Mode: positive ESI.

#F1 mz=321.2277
81.0701	3
83.0858	48	C6H11+
87.0442	41	C4H7O2+
89.0598	100	C4H9O2+
91.0544	2
95.0857	7	C7H11+
97.1013	89	C7H13+
107.0704	6	C4H11O3+
109.1013	3
111.1170	19	C8H15+
131.0704	4
133.0860	44	C6H13O3+ loss of C10H20O3
151.0967	90	C6H15O4+ loss of C10H18O2
171.1383	14	C10H19O2+ loss of C6H14O4
175.0966	21	C8H15O4+ loss of C8H18O2
303.1943	2
303.2538	3
Call: Ion C16H33O6+, likely [M+H]+ of C16H32O6; structure open. Confidence 0.79. Retention 9.0 min.

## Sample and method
Source given for the study: environmental samples
Acquired on: Q Exactive
Sample: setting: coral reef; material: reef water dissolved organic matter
Title: Moorea2021 Diel PearlJam Recharge
